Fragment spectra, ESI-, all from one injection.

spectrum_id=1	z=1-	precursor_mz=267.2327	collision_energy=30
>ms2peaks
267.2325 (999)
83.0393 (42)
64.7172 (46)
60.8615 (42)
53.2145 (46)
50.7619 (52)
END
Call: Ion formula C17H31O2-; adduct and structure open. This scan alone may not settle the call. Retention time: 6.2 min.

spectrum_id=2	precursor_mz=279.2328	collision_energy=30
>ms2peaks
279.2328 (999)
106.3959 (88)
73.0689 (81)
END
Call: Ion formula C18H31O2-; adduct and structure open. May be an in-source fragment. Retention time: 6.1 min.

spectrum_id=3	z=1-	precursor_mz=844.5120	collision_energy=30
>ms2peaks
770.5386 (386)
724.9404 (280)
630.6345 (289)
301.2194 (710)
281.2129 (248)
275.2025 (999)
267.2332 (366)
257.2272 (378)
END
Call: Ion C47H75NO10P-, likely [M+HCOO]- of C46H74NO8P; structure open. Retention time: 6.2 min.
Peaks: 257.2272 C19H29- | 267.2332 C17H31O2- | 275.2025 C18H27O2- | 281.2129 C17H29O3-

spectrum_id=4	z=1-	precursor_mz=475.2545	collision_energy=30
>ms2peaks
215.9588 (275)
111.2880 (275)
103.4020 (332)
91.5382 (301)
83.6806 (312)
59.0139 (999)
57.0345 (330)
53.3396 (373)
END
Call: Best ion formula, uncertain: C23H39O10-. This scan alone may not settle the call. Much of the strong signal is not assigned to this ion. The spectrum may be mixed. Retention time: 6.2 min.

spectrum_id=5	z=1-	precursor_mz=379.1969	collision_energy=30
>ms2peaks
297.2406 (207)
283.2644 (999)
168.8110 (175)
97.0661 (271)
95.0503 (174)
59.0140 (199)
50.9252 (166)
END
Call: Best ion formula, uncertain: C17H31O9-. This ion alone may not settle the call. Much of the strong signal is not assigned to this ion. Retention time: 6.2 min.

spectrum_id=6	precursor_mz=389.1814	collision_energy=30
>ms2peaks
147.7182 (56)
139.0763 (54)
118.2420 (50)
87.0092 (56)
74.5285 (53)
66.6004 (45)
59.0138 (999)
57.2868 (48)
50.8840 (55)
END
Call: Ion formula C18H29O9-; adduct and structure open. The spectrum may be mixed. Retention time: 6.1 min.
Peaks: 59.0138 C2H3O2- | 87.0092 C3H3O3- | 139.0763 C8H11O2-

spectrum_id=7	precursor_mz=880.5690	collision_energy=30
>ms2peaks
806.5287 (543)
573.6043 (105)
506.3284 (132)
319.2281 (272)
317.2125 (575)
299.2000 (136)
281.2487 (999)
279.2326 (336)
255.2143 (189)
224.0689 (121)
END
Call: Ion C48H83NO11P-, likely [M+CH3COO]- of C46H80NO9P; structure open. Retention time: 6.2 min.
Peaks: 224.0689 C7H15NO5P- | 279.2326 C18H31O2- | 281.2487 C18H33O2- | 299.2000 C13H32O5P- | 317.2125 C20H29O3- | 319.2281 C20H31O3-

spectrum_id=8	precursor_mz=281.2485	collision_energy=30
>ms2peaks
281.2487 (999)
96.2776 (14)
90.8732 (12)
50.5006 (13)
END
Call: Ion formula C18H33O2-; adduct and structure open. May be an in-source fragment. Retention time: 6.1 min.

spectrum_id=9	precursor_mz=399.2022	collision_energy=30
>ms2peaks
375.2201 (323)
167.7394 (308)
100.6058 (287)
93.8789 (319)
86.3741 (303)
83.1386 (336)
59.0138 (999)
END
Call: Best ion formula, uncertain: C20H31O8-. Much of the strong signal is not assigned to this ion. The spectrum may be mixed. Retention time: 6.1 min.

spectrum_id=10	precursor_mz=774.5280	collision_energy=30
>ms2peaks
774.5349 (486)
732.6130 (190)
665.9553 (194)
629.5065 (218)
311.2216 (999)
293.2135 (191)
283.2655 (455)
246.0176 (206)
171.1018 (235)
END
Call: Ion formula C41H77NO10P-; adduct and structure open. Retention time: 6.1 min.

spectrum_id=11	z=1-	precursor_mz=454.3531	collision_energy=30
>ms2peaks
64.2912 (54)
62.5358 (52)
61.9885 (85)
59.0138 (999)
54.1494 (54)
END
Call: Best ion formula, uncertain: C26H48NO5-. This scan alone may not settle the call. Retention time: 6.2 min.
Peaks: 59.0138 C2H3O2-

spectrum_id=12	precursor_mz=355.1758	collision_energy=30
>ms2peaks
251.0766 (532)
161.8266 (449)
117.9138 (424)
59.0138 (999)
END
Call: Best ion formula, uncertain: C18H27O7-. This scan alone may not settle the call. The spectrum may be mixed. Retention time: 6.1 min.

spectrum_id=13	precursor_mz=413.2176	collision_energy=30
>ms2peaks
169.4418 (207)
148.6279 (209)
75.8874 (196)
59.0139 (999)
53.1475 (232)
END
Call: Ion formula C21H33O8-; adduct and structure open. This scan alone may not settle the call. The spectrum may be mixed. Retention time: 6.2 min.
Peaks: 59.0139 C2H3O2-

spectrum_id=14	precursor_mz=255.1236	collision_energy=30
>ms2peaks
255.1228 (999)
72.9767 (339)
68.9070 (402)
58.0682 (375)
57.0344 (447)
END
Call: Best ion formula, uncertain: C13H19O5-. This scan alone may not settle the call. The spectrum may be mixed. Retention time: 6.1 min.

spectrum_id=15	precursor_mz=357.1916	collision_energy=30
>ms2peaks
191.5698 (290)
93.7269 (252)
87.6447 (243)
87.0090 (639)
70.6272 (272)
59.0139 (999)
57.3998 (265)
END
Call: Ion formula C18H29O7-; adduct and structure open. The spectrum may be mixed. Retention time: 6.1 min.
Peaks: 59.0139 C2H3O2- | 87.0090 C3H3O3-

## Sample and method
Sample origin: Caenorhabditis elegans
MS platform: Thermo Orbitrap ID-X Tribrid
This injection: material: whole worms (day 1 adults); time: day 1 adult; genotype: wild type; medium: NGM plates with OP50, 51 mM NaCl; method: negative mode lipidomics, C18; chromatography: Reversed phase; Thermo Accucore Vanquish C18+ UHPLC (100 x 2.1mm, 1.5um)
Dataset: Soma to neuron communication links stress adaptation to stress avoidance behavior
